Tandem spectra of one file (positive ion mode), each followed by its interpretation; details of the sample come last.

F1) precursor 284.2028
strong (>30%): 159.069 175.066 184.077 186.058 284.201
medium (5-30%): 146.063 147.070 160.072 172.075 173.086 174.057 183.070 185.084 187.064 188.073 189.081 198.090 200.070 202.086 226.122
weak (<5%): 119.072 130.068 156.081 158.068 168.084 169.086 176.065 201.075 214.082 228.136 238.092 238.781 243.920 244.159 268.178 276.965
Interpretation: Likely calcium adduct ion: CaC13H30N3O+. Estimated probability 0.91. Eluted at 289 s.

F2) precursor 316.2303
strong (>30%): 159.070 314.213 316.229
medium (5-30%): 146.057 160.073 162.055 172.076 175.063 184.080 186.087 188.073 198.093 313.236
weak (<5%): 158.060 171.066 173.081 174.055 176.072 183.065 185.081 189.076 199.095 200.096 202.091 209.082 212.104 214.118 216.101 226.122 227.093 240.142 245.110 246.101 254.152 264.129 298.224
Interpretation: C20H30NO2+; most likely C20H29NO2 as [M+H]+. No structure assigned. Eluted at 303 s.

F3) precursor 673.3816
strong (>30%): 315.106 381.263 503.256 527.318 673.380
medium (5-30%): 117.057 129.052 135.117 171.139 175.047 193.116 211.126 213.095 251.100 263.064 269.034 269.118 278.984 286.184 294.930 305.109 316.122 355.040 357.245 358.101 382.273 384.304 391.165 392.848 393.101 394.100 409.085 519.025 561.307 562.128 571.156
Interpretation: [M+Na]+ of C32H58O13; a weak lead is Rha-Rha-C10-C10, CCCCCCCC(CC(=O)O)OC(=O)CC(CCCCCCC)OC1OC(C)C(O)C(O)C1OC1OC(C)C(O)C(O)C1O or something close to it. Likely class: Fatty Acyls. A better scan would help confirm this. Estimated probability 0.61. Eluted at 297 s.
Structure candidates for C32H58O13 [M+Na]+, most likely first: 0.61 Rha-Rha-C10-C10, CCCCCCCC(CC(=O)O)OC(=O)CC(CCCCCCC)OC1OC(C)C(O)C(O)C1OC1OC(C)C(O)C(O)C1O | 0.05 CCCCCCCC(CC(=O)O)OC(=O)CC(CCCCCCC)OC1OC(C)C(O)C(OC2OC(C)C(O)C(O)C2O)C1O | 0.05 CCCCCCCC(CC(=O)O)OC(=O)CC(CCCCCCC)OC1(OC2OC(C)C(O)C(O)C2O)COC(C)C(O)C1O | 0.04 CCCCCC(C)C(CC(=O)O)OC(=O)CC(OC1OC(C)C(O)C(O)C1OC1OC(C)C(O)C(O)C1O)C(C)CCCCC | 0.25 something else
Annotated peaks: 673.380 precursor | 527.318 C26H48NaO9+ | 357.245 C23H33O3+ | 305.109 C9H21O11+ | 269.118 C17H17O3+ | 263.064 C6H15O11+ | 213.095 C7H17O7+ | 171.139 C10H19O2+ | 135.117 C10H15+ | 129.052 C4H10NaO3+

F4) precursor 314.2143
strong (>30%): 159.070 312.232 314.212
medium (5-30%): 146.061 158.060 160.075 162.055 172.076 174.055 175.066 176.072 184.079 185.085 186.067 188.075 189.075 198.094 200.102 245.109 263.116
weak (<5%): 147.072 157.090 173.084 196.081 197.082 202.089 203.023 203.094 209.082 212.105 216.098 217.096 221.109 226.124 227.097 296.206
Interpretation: Tentative composition C20H28NO2+. Much of the strong signal is not assigned to this ion. Eluted at 297 s.

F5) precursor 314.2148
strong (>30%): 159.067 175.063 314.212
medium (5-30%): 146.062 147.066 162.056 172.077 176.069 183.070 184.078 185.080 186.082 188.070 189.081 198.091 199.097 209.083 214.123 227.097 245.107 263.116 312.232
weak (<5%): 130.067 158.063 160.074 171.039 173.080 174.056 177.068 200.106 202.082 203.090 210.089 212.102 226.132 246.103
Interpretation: Tentative composition C20H28NO2+. Estimated probability 0.74. Eluted at 299 s.
Structure candidates for C20H27NO2 [M+H]+, most likely first: 0.07 1-hydroxy-2-[(Z)-undec-4-enyl]quinolin-4-one, CCCCCCC=CCCCc1cc(=O)c2ccccc2n1O | 0.05 1-methoxy-3-methyl-2-[(E)-non-2-enyl]quinolin-4-one, CCCCCCC=CCc1c(C)c(=O)c2ccccc2n1OC | 0.88 something else
Annotated peaks: 314.212 precursor | 214.123 C14H16NO+ | 200.106 C13H14NO+ | 198.091 C13H12NO+ | 188.070 C11H10NO2+ | 174.056 C10H8NO2+ | 172.077 C11H10NO+ | 162.056 C9H8NO2+

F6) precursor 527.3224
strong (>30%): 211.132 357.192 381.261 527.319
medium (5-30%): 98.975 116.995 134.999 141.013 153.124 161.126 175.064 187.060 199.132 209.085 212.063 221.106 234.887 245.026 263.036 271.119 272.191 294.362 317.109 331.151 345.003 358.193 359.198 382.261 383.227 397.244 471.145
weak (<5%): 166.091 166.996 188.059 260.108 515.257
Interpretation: [M+Na]+ of C26H48O9; a weak lead is Rha-C10-C10, CCCCCCCC(CC(=O)O)OC(=O)CC(CCCCCCC)OC1OC(C)C(O)C(O)C1O or something close to it. Estimated probability 0.52. Eluted at 299 s.
Structure candidates for C26H48O9 [M+Na]+, most likely first: 0.52 Rha-C10-C10, CCCCCCCC(CC(=O)O)OC(=O)CC(CCCCCCC)OC1OC(C)C(O)C(O)C1O | 0.48 something else
Annotated peaks: 527.319 precursor | 397.244 C18H37O9+ | 383.227 C17H35O9+ | 381.261 C20H38NaO5+ | 271.119 C13H19O6+ | 187.060 C8H11O5+ | 153.124 C8H18NaO+

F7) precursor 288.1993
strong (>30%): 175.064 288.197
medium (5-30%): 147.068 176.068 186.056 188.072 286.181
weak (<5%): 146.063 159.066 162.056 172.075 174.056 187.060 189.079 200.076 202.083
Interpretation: Likely calcium adduct ion: CaC17H30N+. Estimated probability 0.56. Eluted at 297 s.

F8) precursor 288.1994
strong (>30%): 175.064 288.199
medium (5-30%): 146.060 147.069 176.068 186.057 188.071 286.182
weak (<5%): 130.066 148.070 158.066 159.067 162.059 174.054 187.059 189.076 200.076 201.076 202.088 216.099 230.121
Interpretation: Likely calcium adduct ion: CaC17H30N+. Estimated probability 0.56. Eluted at 303 s.

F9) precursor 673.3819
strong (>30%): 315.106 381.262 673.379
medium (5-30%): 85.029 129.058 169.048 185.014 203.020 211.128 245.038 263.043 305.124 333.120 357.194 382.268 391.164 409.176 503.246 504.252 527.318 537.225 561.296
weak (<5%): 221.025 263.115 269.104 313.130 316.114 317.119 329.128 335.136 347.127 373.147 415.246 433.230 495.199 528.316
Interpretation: [M+Na]+ of C32H58O13; a weak lead is Rha-Rha-C10-C10, CCCCCCCC(CC(=O)O)OC(=O)CC(CCCCCCC)OC1OC(C)C(O)C(O)C1OC1OC(C)C(O)C(O)C1O or something close to it. Likely class: Fatty Acyls. Estimated probability 0.62. Eluted at 295 s.
Structure candidates for C32H58O13 [M+Na]+, most likely first: 0.62 Rha-Rha-C10-C10, CCCCCCCC(CC(=O)O)OC(=O)CC(CCCCCCC)OC1OC(C)C(O)C(O)C1OC1OC(C)C(O)C(O)C1O | 0.06 CCCCCCCC(CC(=O)O)OC(=O)CC(CCCCCCC)OC1OC(C)C(O)C(OC2OC(C)C(O)C(O)C2O)C1O | 0.05 CCCCCCCC(CC(=O)O)OC(=O)CC(CCCCCCC)OC1(OC2OC(C)C(O)C(O)C2O)COC(C)C(O)C1O | 0.04 CCCCCC(C)C(CC(=O)O)OC(=O)CC(OC1OC(C)C(O)C(O)C1OC1OC(C)C(O)C(O)C1O)C(C)CCCCC | 0.23 something else
Annotated peaks: 673.379 precursor | 561.296 C27H45O12+ | 527.318 C26H48NaO9+ | 495.199 C19H36NaO13+ | 433.230 C17H37O12+ | 391.164 C17H27O10+ | 357.194 C18H29O7+ | 335.136 C14H23O9+ | 333.120 C14H21O9+ | 313.130 C15H21O7+ | 269.104 C13H17O6+ | 263.115 C11H19O7+ | 203.020 C7H7O7+ | 85.029 C4H5O2+

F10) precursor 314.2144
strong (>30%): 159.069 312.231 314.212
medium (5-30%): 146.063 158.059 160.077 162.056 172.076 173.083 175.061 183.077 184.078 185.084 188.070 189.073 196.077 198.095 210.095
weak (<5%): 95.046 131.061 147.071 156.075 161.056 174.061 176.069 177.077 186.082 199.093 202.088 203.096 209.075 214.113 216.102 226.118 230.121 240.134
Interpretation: Tentative composition C20H28NO2+. A better scan would help confirm this. Estimated probability 0.68. Eluted at 295 s.
Structure candidates for C20H27NO2 [M+H]+, most likely first: 0.12 1-hydroxy-2-[(Z)-undec-4-enyl]quinolin-4-one, CCCCCCC=CCCCc1cc(=O)c2ccccc2n1O | 0.05 2-((Z)-undec-4'-enyl)-4-hydroxyquinoline N-oxide, CCCCCCC=CCCCc1cc(O)c2ccccc2[n+]1[O-] | 0.83 something else
Annotated peaks: 314.212 precursor | 216.102 C13H14NO2+ (loss of C7H14) | 202.088 C12H12NO2+ | 188.070 C11H10NO2+ | 176.069 C10H10NO2+ | 172.076 C11H10NO+ | 162.056 C9H8NO2+ | 160.077 C10H10NO+ | 158.059 C10H8NO+

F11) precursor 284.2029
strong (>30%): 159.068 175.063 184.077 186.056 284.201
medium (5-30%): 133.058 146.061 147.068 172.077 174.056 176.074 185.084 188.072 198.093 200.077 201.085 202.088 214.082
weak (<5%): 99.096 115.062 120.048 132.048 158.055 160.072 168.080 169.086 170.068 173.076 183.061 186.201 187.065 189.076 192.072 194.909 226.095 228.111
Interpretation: Likely calcium adduct ion: CaC13H30N3O+. Estimated probability 0.91. Eluted at 291 s.

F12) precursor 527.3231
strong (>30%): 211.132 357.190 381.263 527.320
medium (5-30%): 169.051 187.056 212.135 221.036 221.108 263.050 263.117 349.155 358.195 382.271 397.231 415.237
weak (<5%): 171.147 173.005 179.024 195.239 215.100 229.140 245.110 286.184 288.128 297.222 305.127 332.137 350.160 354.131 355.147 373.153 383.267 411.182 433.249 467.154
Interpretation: [M+Na]+ of C26H48O9; probably Rha-C10-C10, CCCCCCCC(CC(=O)O)OC(=O)CC(CCCCCCC)OC1OC(C)C(O)C(O)C1O or a near isomer. Likely class: Fatty Acyls. Estimated probability 0.77. Eluted at 303 s.
Structure candidates for C26H48O9 [M+Na]+, most likely first: 0.77 Rha-C10-C10, CCCCCCCC(CC(=O)O)OC(=O)CC(CCCCCCC)OC1OC(C)C(O)C(O)C1O | 0.23 something else
Annotated peaks: 527.320 precursor | 415.237 C21H35O8+ | 229.140 C10H22NaO4+ | 173.005 C4H6NaO6+ | 169.051 C8H9O4+

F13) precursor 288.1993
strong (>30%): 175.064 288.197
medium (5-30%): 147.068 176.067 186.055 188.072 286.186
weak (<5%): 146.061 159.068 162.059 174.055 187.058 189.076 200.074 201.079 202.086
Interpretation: Likely magnesium adduct ion: MgC14H29N2ONa+. Estimated probability 0.58. Eluted at 292 s.

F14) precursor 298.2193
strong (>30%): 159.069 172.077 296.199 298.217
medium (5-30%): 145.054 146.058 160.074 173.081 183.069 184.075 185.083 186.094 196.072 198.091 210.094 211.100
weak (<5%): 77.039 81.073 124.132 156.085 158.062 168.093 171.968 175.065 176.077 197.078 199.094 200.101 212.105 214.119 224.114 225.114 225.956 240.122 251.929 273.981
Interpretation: Tentative composition C20H28NO+. A better scan would help confirm this. Eluted at 290 s.

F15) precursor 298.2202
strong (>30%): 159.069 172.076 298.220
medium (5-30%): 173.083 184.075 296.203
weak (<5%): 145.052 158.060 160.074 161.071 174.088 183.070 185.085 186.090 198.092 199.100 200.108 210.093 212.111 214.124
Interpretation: [M+H]+ of C20H27NO; a weak lead is CCCCCCCCC=CCc1cc(=O)c2ccccc2[nH]1 or something close to it. Likely class: Quinolines and derivatives. Estimated probability 0.52. Eluted at 288 s.
Structure candidates for C20H27NO [M+H]+, most likely first: 0.52 CCCCCCCCC=CCc1cc(=O)c2ccccc2[nH]1 | 0.06 2-[(E)-dec-1-enyl]-1-methylquinolin-4-one, CCCCCCCCC=Cc1cc(=O)c2ccccc2n1C | 0.04 2-octyl-1-prop-1-enylquinolin-4-one, CC=Cn1c(CCCCCCCC)cc(=O)c2ccccc21 | 0.38 something else
Annotated peaks: 298.220 precursor | 198.092 C13H12NO+ | 186.090 C12H12NO+ | 184.075 C12H10NO+ | 172.076 C11H10NO+ | 158.060 C10H8NO+

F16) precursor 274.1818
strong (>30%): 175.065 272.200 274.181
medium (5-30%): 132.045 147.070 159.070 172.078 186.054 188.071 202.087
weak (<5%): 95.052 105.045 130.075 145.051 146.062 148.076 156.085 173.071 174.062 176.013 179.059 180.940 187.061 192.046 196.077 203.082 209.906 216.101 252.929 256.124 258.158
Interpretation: C17H24NO2+; most likely C17H23NO2 as [M+H]+. No structure assigned. Much of the strong signal is not assigned to this ion. Eluted at 297 s.

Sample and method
Organism or sample type: Pseudomonas aeruginosa
MS platform: microTOF LC
Extract: ethyl acetate/methanol
Genotype: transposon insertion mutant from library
Strain: PA14
Dataset: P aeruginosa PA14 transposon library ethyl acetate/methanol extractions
